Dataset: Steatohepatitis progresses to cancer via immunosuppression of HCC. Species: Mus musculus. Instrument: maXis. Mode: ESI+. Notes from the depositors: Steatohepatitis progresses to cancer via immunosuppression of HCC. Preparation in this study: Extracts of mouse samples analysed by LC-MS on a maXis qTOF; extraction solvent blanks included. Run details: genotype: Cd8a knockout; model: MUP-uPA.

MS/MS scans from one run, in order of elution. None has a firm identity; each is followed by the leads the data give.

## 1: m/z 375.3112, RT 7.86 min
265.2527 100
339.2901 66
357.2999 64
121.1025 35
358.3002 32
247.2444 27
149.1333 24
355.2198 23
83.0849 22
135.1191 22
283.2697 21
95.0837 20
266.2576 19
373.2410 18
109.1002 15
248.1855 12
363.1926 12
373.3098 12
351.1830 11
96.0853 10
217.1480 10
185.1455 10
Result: Best ion formula, uncertain: C21H43O5+. Another ion of the same compound would help confirm this. (p = 0.87).
Peak formulas, by exact mass: 83.0849 = C6H11+ | 109.1002 = C8H13+ | 149.1333 = C11H17+ | 265.2527 = C18H33O+ | 339.2901 = C21H39O3+ (loss of 2 H2O) | 357.2999 = C21H41O4+ (loss of H2O)

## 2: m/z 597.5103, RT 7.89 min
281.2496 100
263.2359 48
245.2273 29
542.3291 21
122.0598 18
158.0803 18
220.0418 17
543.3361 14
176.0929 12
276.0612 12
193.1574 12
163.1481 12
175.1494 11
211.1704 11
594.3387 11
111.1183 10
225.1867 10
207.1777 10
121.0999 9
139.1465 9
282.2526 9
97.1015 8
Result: Best ion formula, uncertain: C36H69O6+. (p = 0.83).
Peak formulas, by exact mass: 97.1015 = C7H13+ | 163.1481 = C12H19+ | 175.1494 = C13H19+ | 211.1704 = C13H23O2+ | 225.1867 = C14H25O2+ | 245.2273 = C18H29+ | 263.2359 = C18H31O+ | 281.2496 = C18H33O2+

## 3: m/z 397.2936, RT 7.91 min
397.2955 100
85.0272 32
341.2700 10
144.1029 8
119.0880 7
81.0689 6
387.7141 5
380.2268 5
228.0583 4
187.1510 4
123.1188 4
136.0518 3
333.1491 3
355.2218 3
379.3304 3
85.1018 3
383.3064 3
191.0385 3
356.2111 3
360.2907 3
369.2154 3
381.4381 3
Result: Best ion formula, uncertain: C23H41O5+. A better scan would help confirm this.

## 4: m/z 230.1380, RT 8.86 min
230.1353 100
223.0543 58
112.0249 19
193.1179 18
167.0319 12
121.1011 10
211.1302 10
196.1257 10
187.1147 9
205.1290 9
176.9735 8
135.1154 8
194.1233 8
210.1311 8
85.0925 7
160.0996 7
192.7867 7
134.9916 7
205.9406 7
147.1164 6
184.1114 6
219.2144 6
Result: Neutral losses: HF to 210.1311. Fragments with one fitting formula: 121.1011 C9H13+. No formula scored well. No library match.

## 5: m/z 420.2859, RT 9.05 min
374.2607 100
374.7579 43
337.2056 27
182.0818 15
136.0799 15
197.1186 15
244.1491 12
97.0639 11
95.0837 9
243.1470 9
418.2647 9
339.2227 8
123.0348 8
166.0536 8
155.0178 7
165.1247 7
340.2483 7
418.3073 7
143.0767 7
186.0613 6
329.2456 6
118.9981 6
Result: Best ion formula, uncertain: C23H38N3O4+. Much of the strong signal is not assigned to this ion.

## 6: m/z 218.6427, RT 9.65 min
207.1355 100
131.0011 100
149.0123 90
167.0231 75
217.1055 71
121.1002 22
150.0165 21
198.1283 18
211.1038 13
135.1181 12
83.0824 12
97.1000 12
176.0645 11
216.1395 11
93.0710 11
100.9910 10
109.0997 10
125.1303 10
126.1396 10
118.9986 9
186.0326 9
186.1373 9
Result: No formula scored well. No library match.

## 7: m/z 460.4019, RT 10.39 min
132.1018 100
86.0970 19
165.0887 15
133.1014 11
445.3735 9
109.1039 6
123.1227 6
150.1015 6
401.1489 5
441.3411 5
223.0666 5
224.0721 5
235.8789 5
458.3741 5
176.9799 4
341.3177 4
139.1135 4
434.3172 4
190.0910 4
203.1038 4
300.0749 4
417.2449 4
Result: Fragments with one fitting formula: 133.1014 C10H13+, 86.0970 C5H12N+. Often a marker: 86.0970 (leucine or isoleucine immonium); isomers are possible. Ranked ion formulas (unconfirmed): C26H54NO5+ (score 0.43, explains 40%). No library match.

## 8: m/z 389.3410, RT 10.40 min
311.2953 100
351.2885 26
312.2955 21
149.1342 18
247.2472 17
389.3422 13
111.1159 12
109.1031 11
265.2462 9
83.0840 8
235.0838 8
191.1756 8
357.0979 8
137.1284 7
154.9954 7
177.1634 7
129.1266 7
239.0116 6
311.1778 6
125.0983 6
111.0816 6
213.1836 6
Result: Neutral losses: C6H6 to 311.2953. Fragments with one fitting formula: 111.1159 C8H15+, 111.0816 C7H11O+. Ranked ion formulas (unconfirmed): C26H45O2+ (score 0.18, explains 30%). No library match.
